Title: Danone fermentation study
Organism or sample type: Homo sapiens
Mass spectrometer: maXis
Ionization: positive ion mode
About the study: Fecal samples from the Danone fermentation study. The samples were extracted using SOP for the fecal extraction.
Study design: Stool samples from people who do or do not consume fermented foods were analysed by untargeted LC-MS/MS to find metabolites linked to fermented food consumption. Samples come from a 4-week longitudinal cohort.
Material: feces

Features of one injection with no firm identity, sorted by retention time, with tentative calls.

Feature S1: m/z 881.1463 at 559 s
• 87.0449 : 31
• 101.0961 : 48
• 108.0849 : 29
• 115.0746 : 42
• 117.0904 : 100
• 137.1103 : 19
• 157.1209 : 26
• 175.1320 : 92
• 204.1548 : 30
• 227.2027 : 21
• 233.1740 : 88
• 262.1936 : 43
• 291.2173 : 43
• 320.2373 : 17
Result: By mass alone: 101.0961 C6H13O+. Formula: undetermined. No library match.

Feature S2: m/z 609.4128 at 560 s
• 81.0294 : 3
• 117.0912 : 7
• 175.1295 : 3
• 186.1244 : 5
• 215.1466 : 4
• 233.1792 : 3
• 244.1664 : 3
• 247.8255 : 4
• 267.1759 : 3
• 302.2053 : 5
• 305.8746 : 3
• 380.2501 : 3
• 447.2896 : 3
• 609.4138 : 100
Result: By mass alone: 117.0912 C6H13O2+. Formula: undetermined. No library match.

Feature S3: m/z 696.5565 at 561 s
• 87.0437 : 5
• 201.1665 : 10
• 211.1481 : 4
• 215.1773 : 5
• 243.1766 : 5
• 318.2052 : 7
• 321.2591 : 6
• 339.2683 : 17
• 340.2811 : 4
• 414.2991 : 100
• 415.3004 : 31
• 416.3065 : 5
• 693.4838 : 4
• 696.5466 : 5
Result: Ion formula probably C44H74NO5+. A better scan would help confirm this.
Peak assignments: 87.0437 C4H7O2+; 211.1481 C16H19+; 318.2052 C19H28NO3+; 339.2683 C24H35O+; 414.2991 C26H40NO3+; 696.5466 precursor

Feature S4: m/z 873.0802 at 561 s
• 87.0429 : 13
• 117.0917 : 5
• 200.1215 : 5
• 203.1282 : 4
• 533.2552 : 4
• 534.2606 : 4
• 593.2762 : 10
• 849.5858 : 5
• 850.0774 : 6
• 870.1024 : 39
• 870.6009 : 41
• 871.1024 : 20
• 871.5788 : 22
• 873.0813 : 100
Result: Formula: undetermined. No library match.

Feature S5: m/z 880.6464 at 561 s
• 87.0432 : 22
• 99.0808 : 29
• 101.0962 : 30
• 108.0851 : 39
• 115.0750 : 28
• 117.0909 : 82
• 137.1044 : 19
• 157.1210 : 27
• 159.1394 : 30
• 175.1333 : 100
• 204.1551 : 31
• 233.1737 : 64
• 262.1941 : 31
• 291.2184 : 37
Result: By mass alone: 117.0909 C6H13O2+, 115.0750 C6H11O2+, 101.0962 C6H13O+, 99.0808 C6H11O+. Formula: undetermined. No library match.

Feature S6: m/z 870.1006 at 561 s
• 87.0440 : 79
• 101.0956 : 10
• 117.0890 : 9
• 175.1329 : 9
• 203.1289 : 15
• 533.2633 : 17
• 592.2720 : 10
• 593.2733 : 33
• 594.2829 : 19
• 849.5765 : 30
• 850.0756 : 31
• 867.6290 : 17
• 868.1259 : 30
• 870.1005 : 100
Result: By mass alone: 101.0956 C6H13O+, 87.0440 C4H7O2+. Formula: undetermined. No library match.

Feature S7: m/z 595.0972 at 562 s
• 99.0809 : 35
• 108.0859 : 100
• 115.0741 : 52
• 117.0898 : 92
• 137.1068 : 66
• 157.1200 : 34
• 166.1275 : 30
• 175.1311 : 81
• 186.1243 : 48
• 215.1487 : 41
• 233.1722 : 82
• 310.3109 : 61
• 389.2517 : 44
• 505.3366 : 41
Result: By mass alone: 137.1068 C8H13N2+. Formula: undetermined. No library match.

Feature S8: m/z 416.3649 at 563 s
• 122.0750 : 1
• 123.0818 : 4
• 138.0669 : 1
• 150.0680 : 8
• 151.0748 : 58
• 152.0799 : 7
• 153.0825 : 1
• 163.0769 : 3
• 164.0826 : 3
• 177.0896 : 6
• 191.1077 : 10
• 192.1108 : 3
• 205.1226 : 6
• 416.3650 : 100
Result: Tentative formulas, best first: C24H51NO2P+ (score 0.10, explains 48%). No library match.

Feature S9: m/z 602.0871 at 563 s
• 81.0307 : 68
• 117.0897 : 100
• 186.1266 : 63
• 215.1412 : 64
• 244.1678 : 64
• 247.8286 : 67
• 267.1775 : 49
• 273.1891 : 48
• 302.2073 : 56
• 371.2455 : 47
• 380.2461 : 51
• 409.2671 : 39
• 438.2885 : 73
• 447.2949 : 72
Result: Formula: undetermined. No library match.

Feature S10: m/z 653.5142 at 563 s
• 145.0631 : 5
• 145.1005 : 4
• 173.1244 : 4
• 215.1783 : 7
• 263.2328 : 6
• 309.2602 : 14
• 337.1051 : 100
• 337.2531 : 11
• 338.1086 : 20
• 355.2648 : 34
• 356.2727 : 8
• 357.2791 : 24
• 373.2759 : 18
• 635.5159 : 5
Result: Likely formula C42H68O5 ([M+H]+, ion C42H69O5+).

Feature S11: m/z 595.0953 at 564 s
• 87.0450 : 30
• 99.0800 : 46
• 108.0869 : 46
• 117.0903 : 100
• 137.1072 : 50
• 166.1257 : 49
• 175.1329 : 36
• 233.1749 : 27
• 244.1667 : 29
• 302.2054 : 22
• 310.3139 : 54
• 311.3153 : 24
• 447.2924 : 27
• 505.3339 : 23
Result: By mass alone: 137.1072 C8H13N2+, 99.0800 C6H11O+. Formula: undetermined. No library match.

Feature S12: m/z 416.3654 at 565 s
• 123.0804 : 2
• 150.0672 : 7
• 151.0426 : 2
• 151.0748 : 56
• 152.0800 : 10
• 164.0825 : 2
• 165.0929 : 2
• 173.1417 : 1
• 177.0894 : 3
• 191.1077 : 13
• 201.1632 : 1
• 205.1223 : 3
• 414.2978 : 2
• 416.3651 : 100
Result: Tentative formulas, best first: C24H51NO2P+ (score 0.09, explains 45%). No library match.

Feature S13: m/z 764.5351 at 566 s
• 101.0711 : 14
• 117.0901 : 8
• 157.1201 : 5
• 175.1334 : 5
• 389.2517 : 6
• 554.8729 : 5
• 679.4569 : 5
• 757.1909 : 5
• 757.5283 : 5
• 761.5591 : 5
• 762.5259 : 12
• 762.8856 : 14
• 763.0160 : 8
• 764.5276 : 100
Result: By mass alone: 101.0711 C4H9N2O+. Formula: undetermined. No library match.

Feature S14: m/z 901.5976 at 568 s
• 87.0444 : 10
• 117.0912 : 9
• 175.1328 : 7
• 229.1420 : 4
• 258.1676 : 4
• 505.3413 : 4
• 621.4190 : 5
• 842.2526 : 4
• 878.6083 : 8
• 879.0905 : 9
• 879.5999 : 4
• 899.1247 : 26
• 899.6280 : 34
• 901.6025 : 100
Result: By mass alone: 117.0912 C6H13O2+, 87.0444 C4H7O2+. Formula: undetermined. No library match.

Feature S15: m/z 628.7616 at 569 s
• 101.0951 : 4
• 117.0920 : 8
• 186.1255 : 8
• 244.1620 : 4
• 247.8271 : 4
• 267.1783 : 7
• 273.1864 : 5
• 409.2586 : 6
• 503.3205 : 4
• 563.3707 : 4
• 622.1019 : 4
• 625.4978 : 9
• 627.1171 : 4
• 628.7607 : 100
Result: Reads as inorganic or metal-containing ion. A better scan would help confirm this.

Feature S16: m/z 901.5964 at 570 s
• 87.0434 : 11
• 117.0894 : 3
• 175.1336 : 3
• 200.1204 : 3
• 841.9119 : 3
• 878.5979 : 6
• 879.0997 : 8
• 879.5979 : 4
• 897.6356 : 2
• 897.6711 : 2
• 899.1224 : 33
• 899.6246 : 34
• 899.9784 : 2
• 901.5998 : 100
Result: By mass alone: 87.0434 C4H7O2+. Formula: undetermined. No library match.

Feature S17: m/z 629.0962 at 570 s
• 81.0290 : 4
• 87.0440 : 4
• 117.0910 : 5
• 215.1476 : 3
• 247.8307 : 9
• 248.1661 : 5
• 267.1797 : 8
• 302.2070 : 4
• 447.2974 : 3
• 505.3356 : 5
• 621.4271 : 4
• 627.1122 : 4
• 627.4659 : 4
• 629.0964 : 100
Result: By mass alone: 117.0910 C6H13O2+, 87.0440 C4H7O2+. Formula: undetermined. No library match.

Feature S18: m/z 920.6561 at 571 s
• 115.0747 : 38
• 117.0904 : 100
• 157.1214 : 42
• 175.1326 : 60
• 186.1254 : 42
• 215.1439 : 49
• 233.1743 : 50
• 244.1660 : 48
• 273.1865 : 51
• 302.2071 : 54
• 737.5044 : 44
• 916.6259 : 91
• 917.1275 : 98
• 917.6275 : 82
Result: Formula: undetermined. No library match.

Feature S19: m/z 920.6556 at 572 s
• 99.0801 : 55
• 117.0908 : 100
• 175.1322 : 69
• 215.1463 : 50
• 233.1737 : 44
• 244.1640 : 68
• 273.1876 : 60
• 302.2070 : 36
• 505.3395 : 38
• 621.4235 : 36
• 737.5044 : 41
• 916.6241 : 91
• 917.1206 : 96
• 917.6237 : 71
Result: By mass alone: 117.0908 C6H13O2+, 99.0801 C6H11O+. Formula: undetermined. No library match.

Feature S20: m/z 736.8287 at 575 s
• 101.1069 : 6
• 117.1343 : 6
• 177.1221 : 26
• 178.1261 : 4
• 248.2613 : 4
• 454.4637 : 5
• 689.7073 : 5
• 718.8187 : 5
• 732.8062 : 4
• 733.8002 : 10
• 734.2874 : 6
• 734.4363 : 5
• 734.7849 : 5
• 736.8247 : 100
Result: Precursor loses H2O to 718.8187. By mass alone: 101.1069 C5H13N2+. Formula: undetermined. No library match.

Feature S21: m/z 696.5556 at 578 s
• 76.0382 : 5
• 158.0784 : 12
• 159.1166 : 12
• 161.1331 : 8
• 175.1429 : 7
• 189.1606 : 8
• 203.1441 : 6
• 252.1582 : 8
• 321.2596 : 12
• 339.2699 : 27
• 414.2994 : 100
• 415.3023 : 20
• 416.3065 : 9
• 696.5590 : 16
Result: Ion formula probably C44H74NO5+. A better scan would help confirm this.
Peak assignments: 76.0382 C2H6NO2+; 159.1166 C12H15+; 161.1331 C12H17+; 252.1582 C14H22NO3+; 414.2994 C26H40NO3+; 696.5590 precursor

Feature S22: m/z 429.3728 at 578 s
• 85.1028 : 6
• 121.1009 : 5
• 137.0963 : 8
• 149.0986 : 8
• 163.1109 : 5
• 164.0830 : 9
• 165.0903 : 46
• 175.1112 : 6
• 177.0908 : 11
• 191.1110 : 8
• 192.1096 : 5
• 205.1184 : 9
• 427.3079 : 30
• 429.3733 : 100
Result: Composition C29H49O2+; not identified further. A better scan would help confirm this.
Peak assignments: 121.1009 C9H13+; 137.0963 C9H13O+; 163.1109 C11H15O+; 164.0830 C10H12O2+•; 165.0903 C10H13O2+; 175.1112 C12H15O+; 177.0908 C11H13O2+; 429.3733 precursor

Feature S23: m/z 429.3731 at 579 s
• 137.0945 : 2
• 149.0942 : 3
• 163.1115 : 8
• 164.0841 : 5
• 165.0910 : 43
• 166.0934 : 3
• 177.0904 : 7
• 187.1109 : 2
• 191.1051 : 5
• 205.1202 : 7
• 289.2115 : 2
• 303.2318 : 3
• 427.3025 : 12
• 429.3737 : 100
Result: Composition C29H49O2+; not identified further. A better scan would help confirm this.
Peak assignments: 163.1115 C11H15O+; 165.0910 C10H13O2+; 177.0904 C11H13O2+; 187.1109 C13H15O+; 303.2318 C20H31O2+ (loss of C9H18); 429.3737 precursor

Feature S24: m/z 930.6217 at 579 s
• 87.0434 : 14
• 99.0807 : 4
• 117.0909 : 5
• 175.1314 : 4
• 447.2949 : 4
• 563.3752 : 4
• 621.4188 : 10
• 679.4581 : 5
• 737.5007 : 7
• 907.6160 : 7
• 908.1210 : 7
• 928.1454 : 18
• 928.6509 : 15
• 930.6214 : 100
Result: By mass alone: 117.0909 C6H13O2+, 99.0807 C6H11O+, 87.0434 C4H7O2+. Formula: undetermined. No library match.

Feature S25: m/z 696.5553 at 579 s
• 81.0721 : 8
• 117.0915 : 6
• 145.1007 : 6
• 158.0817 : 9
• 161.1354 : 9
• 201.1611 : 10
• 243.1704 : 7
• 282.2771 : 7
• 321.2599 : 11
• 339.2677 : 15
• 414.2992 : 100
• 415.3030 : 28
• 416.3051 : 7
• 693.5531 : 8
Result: Ion formula probably C44H74NO5+. A better scan would help confirm this.
Peak assignments: 117.0915 C6H13O2+; 145.1007 C11H13+; 158.0817 C7H12NO3+; 339.2677 C24H35O+; 414.2992 C26H40NO3+

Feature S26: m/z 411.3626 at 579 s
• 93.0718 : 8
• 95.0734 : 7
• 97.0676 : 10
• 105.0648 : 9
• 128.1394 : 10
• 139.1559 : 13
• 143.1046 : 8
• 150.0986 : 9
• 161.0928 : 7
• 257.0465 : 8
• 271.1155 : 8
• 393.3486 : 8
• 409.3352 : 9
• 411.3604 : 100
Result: Ion formula probably C29H47O+. A better scan would help confirm this.

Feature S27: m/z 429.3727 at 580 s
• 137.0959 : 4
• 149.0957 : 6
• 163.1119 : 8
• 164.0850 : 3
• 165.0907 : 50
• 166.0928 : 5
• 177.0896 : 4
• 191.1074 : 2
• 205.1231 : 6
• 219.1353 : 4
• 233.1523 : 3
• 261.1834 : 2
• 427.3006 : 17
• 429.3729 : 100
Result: Composition C29H49O2+; not identified further. A better scan would help confirm this.
Peak assignments: 137.0959 C9H13O+; 149.0957 C10H13O+; 163.1119 C11H15O+; 165.0907 C10H13O2+; 233.1523 C15H21O2+ (loss of C14H28); 429.3729 precursor

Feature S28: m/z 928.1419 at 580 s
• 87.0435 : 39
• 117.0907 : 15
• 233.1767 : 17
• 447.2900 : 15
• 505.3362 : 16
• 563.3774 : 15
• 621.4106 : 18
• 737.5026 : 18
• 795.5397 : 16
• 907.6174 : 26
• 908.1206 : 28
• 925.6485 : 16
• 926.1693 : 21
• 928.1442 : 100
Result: By mass alone: 117.0907 C6H13O2+, 87.0435 C4H7O2+. Formula: undetermined. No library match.

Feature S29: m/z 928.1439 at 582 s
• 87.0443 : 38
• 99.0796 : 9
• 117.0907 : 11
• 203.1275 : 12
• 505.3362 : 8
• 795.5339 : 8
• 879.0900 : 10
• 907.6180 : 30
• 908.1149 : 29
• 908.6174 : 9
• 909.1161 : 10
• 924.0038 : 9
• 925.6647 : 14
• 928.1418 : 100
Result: By mass alone: 117.0907 C6H13O2+, 87.0443 C4H7O2+. Formula: undetermined. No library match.
